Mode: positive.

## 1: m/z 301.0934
70.0660	4	C4H8N+
86.0972	4
116.0712	18
158.1180	7
159.0921	8	C10H11N2+
184.0876	6	C11H10N3+
186.1031	25	C11H12N3+
202.0978	6	C11H12N3O+ (C3HNO3 lost)
214.0982	29	C12H12N3O+ (C2HNO3 lost)
257.1039	100	C13H13N4O2+ (CO2 lost)
258.0876	30	C13H12N3O3+ (HNCO lost)
283.0834	16	C14H11N4O3+ (H2O lost)
301.0940	100	precursor
Call: [M+H]+ of C14H12N4O4; a weak lead is 2-(7,8-dimethyl-2,4-dioxobenzo[g]pteridin-10-yl)acetic acid, Cc1cc2nc3c(=O)[nH]c(=O)nc-3n(CC(=O)O)c2cc1C or something close to it. Estimated probability 0.50. RT = 11.2 min.
Possible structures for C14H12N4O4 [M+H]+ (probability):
  0.33 2-(7,8-dimethyl-2,4-dioxobenzo[g]pteridin-10-yl)acetic acid, Cc1cc2nc3c(=O)[nH]c(=O)nc-3n(CC(=O)O)c2cc1C
  0.67 not listed

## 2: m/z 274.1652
72.0817	24	C4H10N+
83.0499	33	C5H7O+
86.0972	33	C5H12N+
95.0863	22	C7H11+
111.0810	43	C7H11O+
123.0809	100	C8H11O+
127.0395	37	C6H7O3+
128.1074	51	C7H14NO+
135.1172	66	C10H15+
137.0601	37	C8H9O2+
155.0707	23	C8H11O3+
165.0550	66
175.1123	34	C12H15O+ (CH9NO4 lost)
181.0863	23	C10H13O3+ (C3H11NO2 lost)
183.0659	32
193.1231	50	C12H17O2+ (CH7NO3 lost)
203.1075	23	C13H15O2+ (H9NO3 lost)
210.1858	46
221.1179	89	C13H17O3+ (2 H2O + NH3 lost)
228.1018	24
228.1964	45
239.1286	37	C13H19O4+ (H2O + NH3 lost)
Call: Best ion formula, uncertain: C13H24NO5+. Estimated probability 0.59. RT = 11.3 min

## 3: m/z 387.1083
175.0760	7	C11H11O2+
201.0554	6	C12H9O3+
233.0603	5	C16H9O2+
237.0915	16	C16H13O2+
247.0761	7	C17H11O2+
265.0867	100	C17H13O3+
282.0899	5
291.0662	15	C18H11O4+ (C2H8O4 lost)
297.1131	54	C18H17O4+ (C2H2O4 lost)
323.0923	39	C19H15O5+ (CH2O2 + H2O lost)
Call: [M+H]+ of C20H18O8; a weak lead is DCA-CC, COc1cc(C2Oc3c(OC)cc(C=CC(=O)O)cc3C2C(=O)O)ccc1O or something close to it. Estimated probability 0.54. RT = 11.3 min.
Possible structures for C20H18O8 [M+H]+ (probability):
  0.08 COc1cc(C=C2C(=O)OC(c3ccc(O)c(OC)c3)C2C(=O)O)ccc1O
  0.06 COc1cc(C=C(C(=O)O)C(=Cc2ccc(O)c(OC)c2)C(=O)O)ccc1O
  0.05 DCA-CC, COc1cc(C2Oc3c(OC)cc(C=CC(=O)O)cc3C2C(=O)O)ccc1O
  0.03 COc1cc(C=C(C(=O)O)c2c(C=CC(=O)O)ccc(OC)c2O)ccc1O
  0.78 not listed

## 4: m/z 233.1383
67.0551	5	C5H7+
81.0706	5	C6H9+
91.0548	11	C7H7+
93.0705	5	C7H9+
105.0704	6	C8H9+
107.0860	11	C8H11+
109.1016	26	C8H13+
117.0373	5
123.1172	6	C9H15+
133.1014	100	C10H13+
151.1120	91	C10H15O+ (CH6O4 lost)
161.0963	18	C11H13O+ (H8O4 lost)
169.1226	19	C10H17O2+ (CH2O2 + H2O lost)
179.1070	43	C11H15O2+ (3 H2O lost)
185.1007	4
186.0918	9
187.0956	51
188.0710	6
197.1176	14	C11H17O3+ (2 H2O lost)
215.1280	42	C11H19O4+ (H2O lost)
Call: [M+H]+ of C11H20O5; a weak lead is 3-hydroxyundecanedioic acid, O=C(O)CCCCCCCC(O)CC(=O)O or something close to it. Estimated probability 0.51. RT = 11.4 min.
Possible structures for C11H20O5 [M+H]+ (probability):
  0.22 3-hydroxyundecanedioic acid, O=C(O)CCCCCCCC(O)CC(=O)O
  0.78 not listed

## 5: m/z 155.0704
67.0551	28	C5H7+ (C3H4O3 lost)
69.0708	8	C5H9+ (C3H2O3 lost)
81.0707	23	C6H9+ (C2H2O3 lost)
93.0706	5	C7H9+ (CH2O3 lost)
95.0499	6	C6H7O+ (C2H4O2 lost)
95.0862	21
97.0654	5	C6H9O+ (C2H2O2 lost)
99.0447	7	C5H7O2+ (C3H4O lost)
99.0811	9	C6H11O+ (C2O2 lost)
109.0655	29	C7H9O+ (CH2O2 lost)
109.1017	100
137.0602	4	C8H9O2+ (H2O lost)
137.0965	9
155.0708	9	precursor
Call: Composition C8H11O3+; not identified further. May be an in-source fragment. Estimated probability 1.00. RT = 11.3 min

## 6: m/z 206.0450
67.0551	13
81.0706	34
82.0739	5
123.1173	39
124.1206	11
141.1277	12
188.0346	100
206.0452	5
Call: Likely formula C10H7NO4 ([M+H]+, ion C10H8NO4+). RT = 11.2 min

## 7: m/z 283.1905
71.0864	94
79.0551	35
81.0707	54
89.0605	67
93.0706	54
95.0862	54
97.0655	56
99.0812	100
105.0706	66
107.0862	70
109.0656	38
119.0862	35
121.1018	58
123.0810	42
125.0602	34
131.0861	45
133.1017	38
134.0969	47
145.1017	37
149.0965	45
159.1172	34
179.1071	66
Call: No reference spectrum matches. No formula scored well. Low-mass fragments fit 134.0969 C9H12N+, 133.1017 C10H13+, 125.0602 C7H9O2+, 123.0810 C8H11O+, 121.1018 C9H13+, 119.0862 C9H11+, 109.0656 C7H9O+, 107.0862 C8H11+, 105.0706 C8H9+, 99.0812 C6H11O+, 97.0655 C6H9O+, 95.0862 C7H11+, 93.0706 C7H9+, 89.0605 C4H9O2+, 81.0707 C6H9+, 79.0551 C6H7+, 71.0864 C5H11+. Often a marker: 89.0605 (polyethylene glycol unit); isomers are possible. RT = 11.4 min

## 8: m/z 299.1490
69.0344	46	C4H5O+
83.0499	15	C5H7O+
85.0291	13	C4H5O2+
87.0448	5	C4H7O2+
99.0447	4	C5H7O2+
103.0396	5	C4H7O3+
107.0861	29	C8H11+
111.0446	17	C6H7O2+
119.0497	4	C8H7O+
129.0551	20	C6H9O3+
135.0808	53	C9H11O+
147.0656	8	C6H11O4+
161.0601	8	C10H9O2+
189.0550	12
239.0706	6
253.0864	11
266.0580	18
281.0815	100
282.0851	5
Call: Best ion formula, uncertain: C15H23O6+. This scan alone may not settle the call. Estimated probability 0.62. RT = 11.3 min

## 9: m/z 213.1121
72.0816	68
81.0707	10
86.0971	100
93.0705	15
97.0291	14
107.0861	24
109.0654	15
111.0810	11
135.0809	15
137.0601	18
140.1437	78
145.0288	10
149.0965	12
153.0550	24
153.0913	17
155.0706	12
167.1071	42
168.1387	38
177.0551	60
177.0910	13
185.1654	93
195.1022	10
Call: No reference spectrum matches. No formula scored well. Precursor loses 2 H2O to 177.0910, CH2O2 to 167.1071, C2H4O2 to 153.0913, CH2O2 + H2O to 149.0965. Low-mass fragments fit 111.0810 C7H11O+, 109.0654 C7H9O+, 107.0861 C8H11+, 97.0291 C5H5O2+, 93.0705 C7H9+, 81.0707 C6H9+, 72.0816 C4H10N+. RT = 11.4 min

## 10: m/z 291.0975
98.0607	4	C5H8NO+
130.0655	68	C9H8N+
146.0604	6	C9H8NO+
159.0920	42	C10H11N2+
170.0604	12	C11H8NO+
184.0763	20	C12H10NO+
185.0714	21	C11H9N2O+
187.0871	7	C11H11N2O+
188.0711	48	C11H10NO2+
200.0712	6	C12H10NO2+ (C2H5NO3 lost)
201.1028	25	C12H13N2O+ (C2H2O4 lost)
227.0818	85	C13H11N2O2+ (CH2O2 + H2O lost)
231.0768	4	C12H11N2O3+ (C2H4O2 lost)
245.0925	100	C13H13N2O3+ (CH2O2 lost)
255.0773	5	C14H11N2O3+ (2 H2O lost)
273.0887	6	C14H13N2O4+ (H2O lost)
Call: [M+H]+ of C14H14N2O5; best candidate, uncertain: Malonyltryptophan, O=C(O)CC(=O)NC(Cc1c[nH]c2ccccc12)C(=O)O. Likely class: Carboxylic acids and derivatives. Estimated probability 0.67. RT = 11.3 min.
Possible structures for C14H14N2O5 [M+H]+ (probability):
  0.67 Malonyltryptophan, O=C(O)CC(=O)NC(Cc1c[nH]c2ccccc12)C(=O)O
  0.33 not listed

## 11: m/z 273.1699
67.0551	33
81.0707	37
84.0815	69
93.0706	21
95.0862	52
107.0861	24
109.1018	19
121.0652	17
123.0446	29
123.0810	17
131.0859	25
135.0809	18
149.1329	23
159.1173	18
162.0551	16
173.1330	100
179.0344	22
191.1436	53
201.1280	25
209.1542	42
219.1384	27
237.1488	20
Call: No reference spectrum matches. No formula scored well. Precursor loses 2 H2O to 237.1488, 3 H2O to 219.1384, CH2O2 + H2O to 209.1542. Low-mass fragments fit 149.1329 C11H17+, 123.0810 C8H11O+, 109.1018 C8H13+, 107.0861 C8H11+, 95.0862 C7H11+, 93.0706 C7H9+, 84.0815 C5H10N+, 81.0707 C6H9+, 67.0551 C5H7+. Often a marker: 84.0815 (lysine or pipecolate immonium); isomers are possible. RT = 11.2 min

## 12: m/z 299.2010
69.0344	36	C4H5O+
81.0707	25	C6H9+
83.0499	20	C5H7O+
93.0705	19	C7H9+
95.0862	26	C7H11+
107.0862	49	C8H11+
109.0654	22	C7H9O+
111.0447	31	C6H7O2+
119.0861	24	C9H11+
121.1017	25	C9H13+
129.0551	21
133.1017	20	C10H13+
135.0809	47	C9H11O+
145.1018	22	C11H13+
147.1175	24	C11H15+
159.1175	21	C12H15+
175.1122	21	C12H15O+
189.0666	79
217.1230	35	C14H17O2+ (C6H10 lost)
237.0702	49
253.1954	37	C19H25+ (CH2O2 lost)
299.2018	100	precursor
Call: Best ion formula, uncertain: C20H27O2+. Estimated probability 0.76. RT = 11.3 min

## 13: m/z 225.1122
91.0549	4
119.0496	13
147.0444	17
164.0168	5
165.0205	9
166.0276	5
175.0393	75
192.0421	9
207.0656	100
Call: Composition C12H17O4+; not identified further. This scan alone may not settle the call. RT = 11.3 min

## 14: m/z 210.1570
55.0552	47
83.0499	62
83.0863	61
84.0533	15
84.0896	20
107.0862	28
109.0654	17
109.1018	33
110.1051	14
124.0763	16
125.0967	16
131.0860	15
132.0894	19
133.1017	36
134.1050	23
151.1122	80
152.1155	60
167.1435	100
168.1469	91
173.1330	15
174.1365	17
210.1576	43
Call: Composition C13H21O2+; not identified further. What was isolated is the M+1 isotope of that ion. Estimated probability 0.98. RT = 11.2 min

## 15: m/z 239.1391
84.0815	4	C5H10N+
123.0810	13	C8H11O+
130.0868	5	C6H12NO2+
133.1016	7	C10H13+
134.0968	100	C9H12N+
135.0808	7	C9H11O+
175.1120	7
197.1291	35	C10H17N2O2+ (C2H2O lost)
239.1389	5	precursor
Call: Best ion formula, uncertain: C12H19N2O3+. Estimated probability 0.59. RT = 11.2 min

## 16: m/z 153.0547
79.0550	5	C6H7+ (C2H2O3 lost)
91.0550	4	C7H7+ (CH2O3 lost)
93.0706	34
95.0498	11	C6H7O+ (C2H2O2 lost)
97.0655	5	C6H9O+ (C2O2 lost)
107.0497	100	C7H7O+ (CH2O2 lost)
107.0862	19
111.0448	8	C6H7O2+ (C2H2O lost)
111.0810	43
125.0602	5	C7H9O2+ (CO lost)
125.0966	5
135.0808	6
153.0549	19	precursor
Call: Likely formula C8H8O3 ([M+H]+, ion C8H9O3+). Estimated probability 0.82. RT = 11.3 min.
Possible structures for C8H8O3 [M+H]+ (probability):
  0.06 4-hydroxyphenylacetic acid, O=C(O)Cc1ccc(O)cc1
  0.06 3-Hydroxyphenylacetic acid, O=C(O)Cc1cccc(O)c1
  0.04 2,4'-dihydroxyacetophenone, O=C(CO)c1ccc(O)cc1
  0.84 not listed

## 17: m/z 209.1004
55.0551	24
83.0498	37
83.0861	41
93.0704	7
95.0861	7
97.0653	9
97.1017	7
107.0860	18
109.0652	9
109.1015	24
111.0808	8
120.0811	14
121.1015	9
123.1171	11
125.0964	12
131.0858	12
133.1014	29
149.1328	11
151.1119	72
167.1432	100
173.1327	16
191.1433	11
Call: Best ion formula, uncertain: C11H14NO3+. What was isolated is the M+1 isotope of that ion. RT = 11.2 min

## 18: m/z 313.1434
91.0550	8	C7H7+
103.0549	34	C8H7+
105.0705	9	C8H9+
107.0498	11	C7H7O+
110.0355	9
131.0497	27	C9H7O+
133.0652	8	C9H9O+
137.0462	100
196.0872	7
211.0760	32	C14H11O2+
221.0973	6	C16H13O+ (C3H8O3 lost)
225.0918	11	C15H13O2+ (C4H8O2 lost)
231.1183	10	C18H15+ (CH6O4 lost)
235.0762	9	C16H11O2+ (C3H10O2 lost)
237.0916	36	C16H13O2+ (C3H8O2 lost)
249.0919	26	C17H13O2+ (C2H8O2 lost)
249.1281	14	C18H17O+ (CH2O2 + H2O lost)
251.1100	10
253.1231	8	C17H17O2+ (C2H4O2 lost)
259.1124	30	C19H15O+ (3 H2O lost)
262.0997	7
277.1230	40	C19H17O2+ (2 H2O lost)
Call: Best ion formula, uncertain: C19H21O4+. Estimated probability 0.83. RT = 11.2 min.
Possible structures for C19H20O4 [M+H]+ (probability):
  0.07 O=C1CCc2ccc(O)c(c2)-c2cc(ccc2O)CCC(O)C1
  0.04 11-O-Methylisocorniculatolide A, COc1ccc2cc1Oc1ccc(cc1)CCC(=O)OCCC2
  0.89 not listed

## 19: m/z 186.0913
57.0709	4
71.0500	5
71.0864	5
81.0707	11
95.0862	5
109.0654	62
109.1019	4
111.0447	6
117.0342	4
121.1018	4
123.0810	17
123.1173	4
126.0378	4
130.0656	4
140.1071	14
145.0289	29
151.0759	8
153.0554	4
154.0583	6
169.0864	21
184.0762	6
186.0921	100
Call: Composition C12H12NO+; not identified further. May be an in-source fragment. RT = 11.4 min

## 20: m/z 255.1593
95.0862	32	C7H11+
107.0862	31	C8H11+
123.0810	40	C8H11O+
135.0809	31	C9H11O+
137.0965	27	C9H13O+
139.1121	37	C9H15O+
149.0966	29	C10H13O+
167.1072	28	C10H15O2+ (C4H8O2 lost)
167.1436	40	C11H19O+ (C3H4O3 lost)
173.1329	48	C13H17+ (CH6O4 lost)
177.0916	45	C11H13O2+ (C3H10O2 lost)
179.0710	26
179.1071	42	C11H15O2+ (C3H8O2 lost)
191.1072	100	C12H15O2+ (C2H8O2 lost)
191.1434	29	C13H19O+ (CH2O2 + H2O lost)
201.0917	50
201.1279	40	C14H17O+ (3 H2O lost)
209.1174	40	C12H17O3+ (C2H6O lost)
219.1025	67
219.1380	59	C14H19O2+ (2 H2O lost)
237.1129	31
237.1491	45	C14H21O3+ (H2O lost)
Call: Likely formula C14H22O4 ([M+H]+, ion C14H23O4+). This scan alone may not settle the call. Estimated probability 0.84. RT = 11.2 min

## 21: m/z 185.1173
69.0708	5	C5H9+
71.0500	17	C4H7O+
79.0551	7	C6H7+
81.0706	8	C6H9+
85.0656	5	C5H9O+
93.0706	11	C7H9+ (C3H8O3 lost)
95.0863	6	C7H11+ (C3H6O3 lost)
97.0655	8	C6H9O+ (C4H8O2 lost)
107.0862	12	C8H11+ (C2H6O3 lost)
109.0654	16	C7H9O+ (C3H8O2 lost)
121.0654	15	C8H9O+ (C2H8O2 lost)
121.1017	20	C9H13+ (CH2O2 + H2O lost)
125.0602	30	C7H9O2+ (C3H8O lost)
125.0965	8	C8H13O+ (C2H4O2 lost)
139.1122	28	C9H15O+ (CH2O2 lost)
140.1071	6
149.0966	10	C10H13O+ (2 H2O lost)
153.0550	100
154.0630	22
167.1072	16	C10H15O2+ (H2O lost)
170.0578	37
185.1175	14	precursor
Call: Composition C10H17O3+; not identified further. Estimated probability 0.99. RT = 11.4 min

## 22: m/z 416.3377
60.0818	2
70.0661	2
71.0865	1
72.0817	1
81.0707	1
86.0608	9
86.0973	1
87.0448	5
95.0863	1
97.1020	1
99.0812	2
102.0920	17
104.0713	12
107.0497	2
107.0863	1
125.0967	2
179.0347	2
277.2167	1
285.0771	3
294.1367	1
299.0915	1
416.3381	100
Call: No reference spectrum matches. Tentative formulas, best first: C23H46NO5+ (score 0.84, explains 85%). If C23H46NO5+: peaks explained: 125.0967 C8H13O+, 107.0863 C8H11+, 107.0497 C7H7O+, 104.0713 C4H10NO2+, 102.0920 C5H12NO+, 99.0812 C6H11O+, 97.1020 C7H13+, 95.0863 C7H11+, 87.0448 C4H7O2+, 86.0973 C5H12N+, 86.0608 C4H8NO+, 81.0707 C6H9+, 72.0817 C4H10N+, 71.0865 C5H11+, 70.0661 C4H8N+, 60.0818 C3H10N+. RT = 11.2 min

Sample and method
Sample origin: Mus musculus
Acquired on: Q-Exactive
Study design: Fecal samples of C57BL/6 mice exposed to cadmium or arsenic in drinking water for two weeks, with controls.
Method: nanoLC Q-Exactive positive DDA
Strain: C57BL/6
Time: 2 weeks exposure
Material: feces
Medium: drinking water
Project: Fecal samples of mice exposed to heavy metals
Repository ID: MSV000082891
